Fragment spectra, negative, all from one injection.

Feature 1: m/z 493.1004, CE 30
331.067[999] C13H15O10-
168.006[270] C7H4O5-•
493.098[122] precursor
380.993[90]
169.017[71]
313.057[70] C13H13O9-
161.025[60] C9H5O3-
149.995[58]
What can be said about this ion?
Likely formula C22H22O13 ([M-H]-, ion C22H21O13-). Eluted at 231 s.
Candidates for C22H22O13 [M-H]-, with the chance of each: O=C(C=Cc1ccc(O)c(O)c1)OC1OC(CO)C(O)C(OC(=O)c2cc(O)c(O)c(O)c2)C1O, p=12%; O=C(C=Cc1ccc(O)c(O)c1)OC1C(O)C(O)OC(CO)C1OC(=O)c1cc(O)c(O)c(O)c1, p=7%; 1-O-caffeoyl-(6-O-galloyl)-beta-d-glucopyranose, O=C(C=Cc1ccc(O)c(O)c1)OC1OC(COC(=O)c2cc(O)c(O)c(O)c2)C(O)C(O)C1O, p=4%; none of these, p=77%

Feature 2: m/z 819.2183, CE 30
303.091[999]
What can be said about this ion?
Ion formula probably C34H43O23-. This scan alone may not settle the call. Eluted at 225 s.

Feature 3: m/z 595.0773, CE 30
595.077[999] precursor
577.068[661]
385.094[403]
355.083[349] C19H15O7-
258.991[324] C9H7O7S-
415.035[322] C16H15O11S-
161.024[319] C9H5O3-
549.070[265] C24H21O13S-
240.981[223] C9H5O6S-
415.104[151] C21H19O9-
397.021[116]
369.031[104] C11H13O14-
397.089[74]
433.049[67]
313.074[64] C14H17O6S-
285.005[54]
215.003[49]
167.035[41] C8H7O4-
135.044[31] C8H7O2-
Which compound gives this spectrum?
Ion formula C25H23O15S-; adduct and structure open. Class: Organooxygen compounds. Eluted at 221 s.

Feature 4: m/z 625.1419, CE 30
300.028[999] C15H8O7-•
625.142[635] precursor
301.035[209] C15H9O7-
463.111[60] C18H23O14-
178.998[41]
What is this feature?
[M-H]- of C27H30O17; probably Quercetin 3-O-sophoroside, O=c1c(OC2OC(CO)C(O)C(O)C2OC2OC(CO)C(O)C(O)C2O)c(-c2ccc(O)c(O)c2)oc2cc(O)cc(O)c12 or a near isomer. Class: Flavonoids. Eluted at 226 s.
Candidates for C27H30O17 [M-H]-, with the chance of each: Quercetin 3-O-sophoroside, O=c1c(OC2OC(CO)C(O)C(O)C2OC2OC(CO)C(O)C(O)C2O)c(-c2ccc(O)c(O)c2)oc2cc(O)cc(O)c12, p=11%; none of these, p=89%

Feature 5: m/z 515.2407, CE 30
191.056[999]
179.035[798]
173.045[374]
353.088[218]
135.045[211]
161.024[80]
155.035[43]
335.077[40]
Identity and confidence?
Candidate ion formulas, none certain: C25H40O9P- (93% of fragment height). The spectrum may be mixed. Eluted at 227 s.

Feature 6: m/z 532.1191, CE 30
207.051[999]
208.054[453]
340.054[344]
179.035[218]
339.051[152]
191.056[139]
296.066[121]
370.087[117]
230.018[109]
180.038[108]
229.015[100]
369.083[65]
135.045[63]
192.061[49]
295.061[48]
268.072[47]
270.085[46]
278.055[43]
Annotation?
Likely formula C25H24O13 ([M-H]-, ion C25H23O13-). The selected precursor is its M+1 isotope peak. Eluted at 220 s.

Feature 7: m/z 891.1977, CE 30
533.131[999]
371.099[777] C16H19O10-
891.199[749] precursor
729.164[153]
Which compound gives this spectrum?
Ion formula probably C41H40NaO21-. Another ion of the same compound would help confirm this. Eluted at 216 s.

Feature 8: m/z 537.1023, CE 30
375.070[999] C16H16NaO9-
201.017[240] C9H6NaO4-
179.034[129] C9H7O4- caffeate
515.122[105]
335.078[64] C16H15O8-
173.045[57] C7H9O5-
493.176[41]
Annotation?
Likely 3,4-di-O-caffeoylquinic acid, O=C(C=Cc1ccc(O)c(O)c1)OC1CC(O)(C(=O)O)CC(O)C1OC(=O)C=Cc1ccc(O)c(O)c1 (C25H24O12, [M+Na-2H]-). Class: Organooxygen compounds. Another ion of the same compound would help confirm this. Eluted at 236 s.

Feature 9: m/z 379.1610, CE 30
155.108[999] C9H15O2-
199.098[881] C10H15O4-
137.096[407]
Annotation?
Likely formula C16H28O10 ([M-H]-, ion C16H27O10-). Eluted at 217 s.

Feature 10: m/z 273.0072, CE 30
161.024[999] C9H5O3-
134.037[957] C8H6O2-•
133.029[522] C8H5O2-
193.050[416] C10H9O4-
Annotation?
Tentatively methyl 3-(4-hydroxy-3-sulfooxyphenyl)prop-2-enoate, COC(=O)C=Cc1ccc(O)c(OS(=O)(=O)O)c1 or a related isomer (C10H10O7S, [M-H]-). Class: Cinnamic acids and derivatives. Eluted at 218 s.
Candidates for C10H10O7S [M-H]-, with the chance of each: methyl 3-(4-hydroxy-3-sulfooxyphenyl)prop-2-enoate, COC(=O)C=Cc1ccc(O)c(OS(=O)(=O)O)c1, p=8%; methyl 3-(3-hydroxy-4-sulfooxyphenyl)prop-2-enoate, COC(=O)C=Cc1ccc(OS(=O)(=O)O)c(O)c1, p=6%; none of these, p=86%

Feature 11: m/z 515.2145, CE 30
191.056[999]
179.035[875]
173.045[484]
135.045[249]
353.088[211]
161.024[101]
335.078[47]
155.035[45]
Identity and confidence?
Candidate ion formulas, none certain: C24H35O12- (93% of fragment height). Top candidate: [M-H]- of C24H36O12. Assuming C24H35O12-: fragments: 353.088 C16H17O9-, 191.056 C7H11O6-, 179.035 C9H7O4-, 173.045 C7H9O5-, 161.024 C9H5O3-, 155.035 C7H7O4-, 135.045 C8H7O2-. The spectrum may be mixed. Eluted at 227 s.

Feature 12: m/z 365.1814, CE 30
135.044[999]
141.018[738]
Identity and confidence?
Ion formula probably C16H29O9-. This scan alone may not settle the call. Some main peaks are unassigned, so the spectrum may be mixed. Eluted at 222 s.

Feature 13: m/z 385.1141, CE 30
113.023[999] C5H5O3-
249.060[630]
Annotation?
Ion formula probably C17H21O10-. This scan alone may not settle the call. Eluted at 222 s.

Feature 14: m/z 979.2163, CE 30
353.088[999] C16H17O9-
515.120[561] C25H23O12-
Identity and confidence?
Ion formula probably C46H43O24-. Eluted at 232 s.

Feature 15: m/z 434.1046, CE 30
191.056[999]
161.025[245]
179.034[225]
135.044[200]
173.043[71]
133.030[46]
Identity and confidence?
Reads as multiply charged ion. Another ion of the same compound would help confirm this. Eluted at 217 s.

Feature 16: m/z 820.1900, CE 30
547.092[999]
385.060[278]
353.087[242]
191.056[189] C7H11O6-
658.156[170]
192.996[168] C9H5O3S-
820.188[139] precursor
173.045[49] C7H9O5-
351.070[48]
211.006[47] C9H7O4S-
306.079[42]
272.090[41]
Best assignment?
Ion formula probably C35H38N3O18S-. Eluted at 221 s.

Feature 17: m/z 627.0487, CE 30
353.088[999]
191.056[838] C7H11O6-
515.120[599] C25H23O12-
192.997[497] C9H5O3S-
179.035[370] C9H7O4-
547.093[315] C25H23O12S-
516.123[206]
385.058[199]
173.045[175] C7H9O5-
208.991[153] C9H5O4S-
627.046[73] precursor
165.004[64]
383.035[58]
383.050[45]
Identity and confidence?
Likely formula C25H24O15S2 ([M-H]-, ion C25H23O15S2-). Class: Organooxygen compounds. Eluted at 227 s.

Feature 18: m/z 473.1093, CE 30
173.045[999] C7H9O5-
137.024[112] C7H5O3-
311.076[75] C14H15O8-
Which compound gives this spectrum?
Tentatively O=C(C=Cc1ccc(O)c(O)c1)OC1CC(O)(C(=O)O)CC(O)C1OC(=O)c1ccc(O)cc1 or a related isomer (C23H22O11, [M-H]-). Class: Organooxygen compounds. Eluted at 234 s.
Candidates for C23H22O11 [M-H]-, with the chance of each: O=C(C=Cc1ccc(O)c(O)c1)OC1CC(O)(C(=O)O)CC(O)C1OC(=O)c1ccc(O)cc1, p=40%; none of these, p=60%

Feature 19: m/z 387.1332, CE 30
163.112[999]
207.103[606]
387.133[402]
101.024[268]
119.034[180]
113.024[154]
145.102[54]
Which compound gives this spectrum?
Fragments with one fitting formula: 145.102 C11H13-, 113.024 C5H5O3-, 101.024 C4H5O3-. The spectrum may be mixed. Eluted at 219 s.

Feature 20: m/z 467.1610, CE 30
467.160[999] precursor
259.013[142] C6H11O9S-
241.003[65]
380.989[45]
353.087[36] C16H17O9-
198.992[33] C4H7O7S-
Best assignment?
Likely formula C19H32O11S ([M-H]-, ion C19H31O11S-). Eluted at 230 s.
Candidates for C19H32O11S [M-H]-, with the chance of each: CC(C=CC1(O)C(C)CC(=O)CC1(C)C)OC1OC(CO)C(O)C(OS(=O)(=O)O)C1O, p=21%; CC(O)C=CC12OC1(C)CC(OC1OC(COS(=O)(=O)O)C(O)C(O)C1O)CC2(C)C (in silico), p=5%; none of these, p=74%

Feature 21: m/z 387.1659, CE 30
163.112[999] C11H15O-
101.023[553]
387.167[551] precursor
113.024[342] C5H5O3-
131.030[231]
Annotation?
Tentatively 12:4+3O fatty acyl hexoside, O=C(O)CC1CCC(=O)C1CC=CCCOC1OC(CO)C(O)C(O)C1O or a related isomer (C18H28O9, [M-H]-). Class: Fatty Acyls. This scan alone may not settle the call. Eluted at 223 s.
Candidates for C18H28O9 [M-H]-, with the chance of each: 12:4+3O fatty acyl hexoside, O=C(O)CC1CCC(=O)C1CC=CCCOC1OC(CO)C(O)C(O)C1O, p=10%; CC=CC(CC1C(=O)CCC1CC(=O)O)OC1OC(CO)C(O)C(O)C1O, p=3%; none of these, p=87%

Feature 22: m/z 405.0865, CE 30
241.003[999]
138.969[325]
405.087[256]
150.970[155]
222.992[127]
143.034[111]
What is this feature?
Ion formula probably C16H21O10S-. This scan alone may not settle the call. Eluted at 235 s.

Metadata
Species: Ipomoea batatas
Mass spectrometer: Shimadzu LCMS-9030
Study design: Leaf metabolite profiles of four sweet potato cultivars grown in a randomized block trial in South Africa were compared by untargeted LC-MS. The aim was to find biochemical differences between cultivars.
Material: leaves
Method: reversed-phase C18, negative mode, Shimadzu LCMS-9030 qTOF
Extract: 80% methanol
Strain: Blesbok
Run details: chromatography: Reversed phase; Shim pack Velox C18 (100 x 2.1 mm, 2.7 um)
Dataset: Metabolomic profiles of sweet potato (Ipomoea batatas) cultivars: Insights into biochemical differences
